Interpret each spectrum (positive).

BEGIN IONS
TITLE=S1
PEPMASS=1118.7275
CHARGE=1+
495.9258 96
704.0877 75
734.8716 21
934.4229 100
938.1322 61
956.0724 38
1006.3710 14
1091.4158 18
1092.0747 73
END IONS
Tentative composition C60H96N9O11+. This ion alone may not settle the call. Some main peaks are unassigned, so the spectrum may be mixed. RT 40.5 min. Energy setting: 35.

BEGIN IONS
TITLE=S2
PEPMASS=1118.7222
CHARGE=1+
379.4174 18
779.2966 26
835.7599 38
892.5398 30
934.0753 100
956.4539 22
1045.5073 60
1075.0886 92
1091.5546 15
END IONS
Tentative composition C60H96N9O11+. This ion alone may not settle the call. Some main peaks are unassigned, so the spectrum may be mixed. RT 40.4 min. Energy setting: 35.

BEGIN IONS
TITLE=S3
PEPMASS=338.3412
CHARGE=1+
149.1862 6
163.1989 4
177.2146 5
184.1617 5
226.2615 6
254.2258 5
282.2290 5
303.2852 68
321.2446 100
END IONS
Ion formula C22H44NO+; adduct and structure open. This scan alone may not settle the call. Some main peaks are unassigned, so the spectrum may be mixed. RT 40.3 min. Energy setting: 35.

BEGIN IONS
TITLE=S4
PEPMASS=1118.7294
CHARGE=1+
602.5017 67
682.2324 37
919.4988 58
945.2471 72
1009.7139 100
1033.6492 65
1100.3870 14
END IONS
Tentative composition C60H96N9O11+. This ion alone may not settle the call. (p = 0.78). RT 40.6 min. Energy setting: 35.
Peak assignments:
  919.4988: C47H67N8O11+

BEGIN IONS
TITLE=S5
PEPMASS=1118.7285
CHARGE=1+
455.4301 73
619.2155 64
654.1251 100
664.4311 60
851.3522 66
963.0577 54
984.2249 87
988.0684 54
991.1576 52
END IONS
Tentative composition C60H96N9O11+. This ion alone may not settle the call. Some main peaks are unassigned, so the spectrum may be mixed. RT 40.4 min. Energy setting: 35.

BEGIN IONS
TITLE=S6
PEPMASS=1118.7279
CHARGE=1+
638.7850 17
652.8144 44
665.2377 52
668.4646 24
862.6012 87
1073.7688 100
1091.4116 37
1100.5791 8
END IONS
Tentative composition C60H96N9O11+. This ion alone may not settle the call. Some main peaks are unassigned, so the spectrum may be mixed. RT 40.5 min. Energy setting: 35.

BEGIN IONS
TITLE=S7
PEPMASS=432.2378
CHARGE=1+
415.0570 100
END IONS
Tentative composition C24H34NO6+. This scan alone may not settle the call. Some main peaks are unassigned, so the spectrum may be mixed. RT 40.5 min. Energy setting: 35.

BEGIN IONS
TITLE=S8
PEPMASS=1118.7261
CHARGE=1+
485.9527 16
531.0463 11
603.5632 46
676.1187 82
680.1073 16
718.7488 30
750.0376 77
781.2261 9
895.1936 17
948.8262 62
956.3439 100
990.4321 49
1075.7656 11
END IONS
Tentative composition C60H96N9O11+. This ion alone may not settle the call. Some main peaks are unassigned, so the spectrum may be mixed. RT 40.4 min. Energy setting: 35.

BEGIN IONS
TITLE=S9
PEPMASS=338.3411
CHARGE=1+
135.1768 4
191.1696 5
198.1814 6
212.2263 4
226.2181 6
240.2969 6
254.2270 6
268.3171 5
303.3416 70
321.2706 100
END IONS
Ion formula C22H44NO+; adduct and structure open. This scan alone may not settle the call. Some main peaks are unassigned, so the spectrum may be mixed. RT 40.4 min. Energy setting: 35.

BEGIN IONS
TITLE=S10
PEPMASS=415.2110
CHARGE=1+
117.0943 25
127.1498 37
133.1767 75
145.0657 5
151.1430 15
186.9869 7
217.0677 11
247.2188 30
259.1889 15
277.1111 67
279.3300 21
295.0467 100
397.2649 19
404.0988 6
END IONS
Tentative composition C24H31O6+. This ion alone may not settle the call. Some main peaks are unassigned, so the spectrum may be mixed. RT 40.5 min. Energy setting: 35.

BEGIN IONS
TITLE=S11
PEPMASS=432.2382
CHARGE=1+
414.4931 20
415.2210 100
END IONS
Tentative composition C24H34NO6+. This scan alone may not settle the call. Some main peaks are unassigned, so the spectrum may be mixed. RT 40.6 min. Energy setting: 35.

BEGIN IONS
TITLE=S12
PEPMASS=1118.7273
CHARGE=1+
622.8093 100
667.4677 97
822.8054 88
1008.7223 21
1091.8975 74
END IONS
Tentative composition C60H96N9O11+. This ion alone may not settle the call. Some main peaks are unassigned, so the spectrum may be mixed. RT 40.3 min. Energy setting: 35.

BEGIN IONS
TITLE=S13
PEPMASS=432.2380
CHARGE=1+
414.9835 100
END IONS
Tentative composition C24H34NO6+. This scan alone may not settle the call. Some main peaks are unassigned, so the spectrum may be mixed. RT 40.5 min. Energy setting: 35.

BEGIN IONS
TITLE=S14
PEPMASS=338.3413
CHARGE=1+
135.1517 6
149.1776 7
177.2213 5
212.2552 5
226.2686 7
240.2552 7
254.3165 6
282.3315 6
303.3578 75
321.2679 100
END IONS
Ion formula C22H44NO+; adduct and structure open. This scan alone may not settle the call. Some main peaks are unassigned, so the spectrum may be mixed. RT 40.3 min. Energy setting: 35.

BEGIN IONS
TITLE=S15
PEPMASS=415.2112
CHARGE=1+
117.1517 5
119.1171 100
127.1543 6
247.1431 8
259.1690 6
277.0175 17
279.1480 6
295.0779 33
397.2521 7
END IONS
Tentative composition C24H31O6+. This ion alone may not settle the call. Some main peaks are unassigned, so the spectrum may be mixed. RT 40.5 min. Energy setting: 35.

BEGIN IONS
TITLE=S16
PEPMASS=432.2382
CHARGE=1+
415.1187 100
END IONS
Tentative composition C24H34NO6+. This scan alone may not settle the call. Some main peaks are unassigned, so the spectrum may be mixed. RT 40.5 min. Energy setting: 35.

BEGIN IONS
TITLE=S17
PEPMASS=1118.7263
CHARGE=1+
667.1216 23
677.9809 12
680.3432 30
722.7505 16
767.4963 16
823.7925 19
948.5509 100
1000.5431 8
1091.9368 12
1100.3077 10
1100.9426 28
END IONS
Tentative composition C60H96N9O11+. This ion alone may not settle the call. (p = 0.81). RT 40.5 min. Energy setting: 35.

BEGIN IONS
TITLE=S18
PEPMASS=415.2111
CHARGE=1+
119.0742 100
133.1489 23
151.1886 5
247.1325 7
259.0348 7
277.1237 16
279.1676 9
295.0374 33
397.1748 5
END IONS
Tentative composition C24H31O6+. This ion alone may not settle the call. Some main peaks are unassigned, so the spectrum may be mixed. RT 40.5 min. Energy setting: 35.

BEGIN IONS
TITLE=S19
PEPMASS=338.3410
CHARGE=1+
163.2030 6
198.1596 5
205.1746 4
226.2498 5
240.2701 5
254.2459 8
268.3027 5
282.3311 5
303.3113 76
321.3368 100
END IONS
Ion formula C22H44NO+; adduct and structure open. This scan alone may not settle the call. (p = 0.98). RT 40.4 min. Energy setting: 35.
Peak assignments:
  254.2459: C16H32NO+ loss of C6H12
  240.2701: C16H34N+ loss of C6H10O

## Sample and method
Study organism: Brassica oleracea var. capitata
MS platform: LTQ-FT (Thermo Fisher Scientific)
Run details: cultivar: YR Tenkuu; tissue: leaf; organism: Brassica oleracea var. capitata
Title: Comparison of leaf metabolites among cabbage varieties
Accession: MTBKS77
